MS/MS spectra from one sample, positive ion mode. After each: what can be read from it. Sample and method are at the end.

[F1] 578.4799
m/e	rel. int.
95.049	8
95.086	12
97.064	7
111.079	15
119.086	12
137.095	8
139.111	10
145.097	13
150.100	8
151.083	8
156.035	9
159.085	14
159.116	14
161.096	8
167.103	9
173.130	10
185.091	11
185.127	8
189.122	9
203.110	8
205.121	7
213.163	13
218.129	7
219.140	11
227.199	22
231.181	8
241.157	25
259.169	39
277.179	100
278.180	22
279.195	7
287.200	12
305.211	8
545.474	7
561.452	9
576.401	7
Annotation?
By mass alone: 159.116 C12H15+, 119.086 C9H11+, 95.086 C7H11+. Retention 554 s.

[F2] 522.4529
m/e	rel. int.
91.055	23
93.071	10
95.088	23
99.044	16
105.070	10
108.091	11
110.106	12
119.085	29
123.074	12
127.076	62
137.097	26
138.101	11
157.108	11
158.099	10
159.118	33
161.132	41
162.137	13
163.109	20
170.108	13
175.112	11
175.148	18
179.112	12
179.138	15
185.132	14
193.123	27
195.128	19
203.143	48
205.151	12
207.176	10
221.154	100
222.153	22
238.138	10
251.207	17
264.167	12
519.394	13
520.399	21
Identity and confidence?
Formula candidates: C32H60NO4+ (62% of fragment height). By mass alone: 159.118 C12H15+, 137.097 C9H13O+, 127.076 C7H11O2+, 105.070 C8H9+. Retention 554 s.

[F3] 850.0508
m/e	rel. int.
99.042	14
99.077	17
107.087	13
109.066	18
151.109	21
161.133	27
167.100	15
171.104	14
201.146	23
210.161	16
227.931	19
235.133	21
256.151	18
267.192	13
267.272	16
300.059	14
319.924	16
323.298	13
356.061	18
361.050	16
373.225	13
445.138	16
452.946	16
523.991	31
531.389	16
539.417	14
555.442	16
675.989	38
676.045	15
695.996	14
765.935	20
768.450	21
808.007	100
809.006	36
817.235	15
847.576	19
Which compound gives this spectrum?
Precursor loses C3H6 to 808.007. By mass alone: 161.133 C12H17+, 109.066 C7H9O+. Retention 586 s.

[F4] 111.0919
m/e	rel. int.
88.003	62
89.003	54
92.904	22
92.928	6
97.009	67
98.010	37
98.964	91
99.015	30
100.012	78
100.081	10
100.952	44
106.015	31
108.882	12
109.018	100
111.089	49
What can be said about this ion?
Best ion formula, uncertain: C6H11N2+. This scan alone may not settle the call. Much of the strong signal is not assigned to this ion. Retention 597 s.

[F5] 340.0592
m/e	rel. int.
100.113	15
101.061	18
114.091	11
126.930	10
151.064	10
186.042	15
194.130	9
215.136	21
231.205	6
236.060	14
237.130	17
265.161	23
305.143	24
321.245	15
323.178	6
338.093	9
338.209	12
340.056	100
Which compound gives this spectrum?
By mass alone: 101.061 C5H9O2+, 100.113 C6H14N+. Retention 570 s.

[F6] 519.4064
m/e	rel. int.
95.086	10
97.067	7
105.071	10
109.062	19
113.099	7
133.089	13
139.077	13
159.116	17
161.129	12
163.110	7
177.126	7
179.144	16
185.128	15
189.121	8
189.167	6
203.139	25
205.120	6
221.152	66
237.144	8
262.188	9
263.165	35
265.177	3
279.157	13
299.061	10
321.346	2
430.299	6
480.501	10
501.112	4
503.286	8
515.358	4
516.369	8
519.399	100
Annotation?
By mass alone: 159.116 C12H15+, 95.086 C7H11+. Retention 556 s.

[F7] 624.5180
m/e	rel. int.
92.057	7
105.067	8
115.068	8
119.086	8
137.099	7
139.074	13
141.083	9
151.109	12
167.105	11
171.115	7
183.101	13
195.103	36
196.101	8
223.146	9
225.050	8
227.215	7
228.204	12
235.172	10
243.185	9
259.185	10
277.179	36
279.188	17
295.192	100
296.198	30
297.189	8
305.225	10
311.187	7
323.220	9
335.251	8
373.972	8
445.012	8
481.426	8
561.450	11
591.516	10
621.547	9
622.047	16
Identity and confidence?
By mass alone: 119.086 C9H11+. Retention 579 s.

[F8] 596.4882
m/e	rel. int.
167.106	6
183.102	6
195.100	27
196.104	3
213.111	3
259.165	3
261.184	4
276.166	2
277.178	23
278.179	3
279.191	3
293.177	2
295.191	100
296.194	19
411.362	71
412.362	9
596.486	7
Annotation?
Best ion formula, uncertain: C35H66NO6+. This spectrum alone may not be enough to confirm it. Retention 551 s.
Fragment ions: 596.486 C35H66NO6+ precursor; 295.191 C17H27O4+; 277.178 C17H25O3+; 195.100 C11H15O3+; 183.102 C10H15O3+; 167.106 C10H15O2+

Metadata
MS platform: maXis
Run type: blank
Dataset: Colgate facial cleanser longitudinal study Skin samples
